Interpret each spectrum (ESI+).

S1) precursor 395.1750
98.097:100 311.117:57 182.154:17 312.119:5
Low-mass fragments fit 98.097 C6H12N+. No confident formula. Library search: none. Retention 3.3 min.

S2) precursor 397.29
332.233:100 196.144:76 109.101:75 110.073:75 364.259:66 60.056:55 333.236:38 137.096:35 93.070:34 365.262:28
Low-mass fragments fit 109.101 C8H13+, 93.070 C7H9+. No confident formula. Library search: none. Retention 3.3 min.

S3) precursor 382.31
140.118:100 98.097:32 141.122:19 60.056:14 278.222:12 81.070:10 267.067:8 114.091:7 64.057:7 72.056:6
Low-mass fragments fit 140.118 C7H14N3+, 114.091 C6H12NO+, 98.097 C6H12N+, 81.070 C6H9+. No confident formula. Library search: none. Retention 3.4 min.

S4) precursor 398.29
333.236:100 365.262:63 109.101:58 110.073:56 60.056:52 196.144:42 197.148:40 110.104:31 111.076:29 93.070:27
Low-mass fragments fit 109.101 C8H13+, 93.070 C7H9+. No confident formula. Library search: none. Retention 3.4 min.

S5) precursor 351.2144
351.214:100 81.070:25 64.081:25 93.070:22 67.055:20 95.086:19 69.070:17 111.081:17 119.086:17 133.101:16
Low-mass fragments fit 119.086 C9H11+, 111.081 C7H11O+, 95.086 C7H11+, 93.070 C7H9+, 81.070 C6H9+, 69.070 C5H9+, 67.055 C5H7+. No confident formula. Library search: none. Retention 3.4 min.

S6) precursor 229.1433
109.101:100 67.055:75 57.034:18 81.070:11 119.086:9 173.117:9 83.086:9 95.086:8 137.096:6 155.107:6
Low-mass fragments fit 137.096 C9H13O+, 109.101 C8H13+, 95.086 C7H11+, 83.086 C6H11+, 81.070 C6H9+, 67.055 C5H7+, 57.034 C3H5O+. No confident formula. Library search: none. Retention 3.4 min.

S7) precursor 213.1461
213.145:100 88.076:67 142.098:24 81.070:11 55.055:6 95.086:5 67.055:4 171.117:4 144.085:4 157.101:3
Low-mass fragments fit 142.098 C6H12N3O+. No confident formula. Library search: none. Retention 3.4 min.

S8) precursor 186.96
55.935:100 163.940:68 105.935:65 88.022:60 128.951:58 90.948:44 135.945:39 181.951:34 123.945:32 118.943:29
Likely inorganic or metal-containing ion. Retention 3.4 min.

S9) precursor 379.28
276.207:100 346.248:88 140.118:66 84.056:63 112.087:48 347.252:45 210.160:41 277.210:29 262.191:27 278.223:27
Best ion formula, uncertain: C21H36N3O3+. What was isolated is the M+1 isotope of that ion. Retention 3.4 min.

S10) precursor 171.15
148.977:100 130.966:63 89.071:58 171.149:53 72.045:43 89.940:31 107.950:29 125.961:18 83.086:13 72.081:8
Low-mass fragments fit 89.071 C3H9N2O+, 83.086 C6H11+, 72.081 C4H10N+, 72.045 C3H6NO+. No confident formula. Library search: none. Retention 3.4 min.

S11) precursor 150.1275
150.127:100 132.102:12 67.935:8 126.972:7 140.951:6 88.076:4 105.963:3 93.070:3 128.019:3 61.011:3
Low-mass fragments fit 93.070 C7H9+. No confident formula. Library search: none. Retention 3.4 min.

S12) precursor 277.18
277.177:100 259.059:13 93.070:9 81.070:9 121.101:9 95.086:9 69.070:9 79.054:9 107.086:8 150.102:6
Low-mass fragments fit 107.086 C8H11+, 95.086 C7H11+, 93.070 C7H9+, 81.070 C6H9+, 79.054 C6H7+, 69.070 C5H9+. No confident formula. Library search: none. Retention 3.4 min.

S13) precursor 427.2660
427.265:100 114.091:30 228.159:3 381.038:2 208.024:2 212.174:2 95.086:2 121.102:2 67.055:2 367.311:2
Low-mass fragments fit 114.091 C6H12NO+, 95.086 C7H11+, 67.055 C5H7+. No confident formula. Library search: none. Retention 3.4 min.

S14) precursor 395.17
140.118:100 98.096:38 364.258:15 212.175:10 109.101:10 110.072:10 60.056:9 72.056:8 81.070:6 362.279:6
Low-mass fragments fit 109.101 C8H13+, 98.096 C6H12N+, 81.070 C6H9+, 72.056 C2H6N3+. No confident formula. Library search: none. Retention 3.4 min.

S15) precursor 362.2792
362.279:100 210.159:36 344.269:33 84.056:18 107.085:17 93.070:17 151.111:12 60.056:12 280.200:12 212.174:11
Low-mass fragments fit 107.085 C8H11+, 93.070 C7H9+, 84.056 C3H6N3+. No confident formula. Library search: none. Retention 3.4 min.

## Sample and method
Species: Euphorbiaceae
MS platform: Q-Exactive Plus
Preparation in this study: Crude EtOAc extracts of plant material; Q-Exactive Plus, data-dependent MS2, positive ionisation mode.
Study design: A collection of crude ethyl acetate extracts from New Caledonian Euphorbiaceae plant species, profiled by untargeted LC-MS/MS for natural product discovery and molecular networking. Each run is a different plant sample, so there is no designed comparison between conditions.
Sample: method: Q-Exactive Plus, ddMS2, positive mode; extract: ethyl acetate; material: plant crude extract; setting: New Caledonia
Project: New Caledonian Euphorbiaceae part1
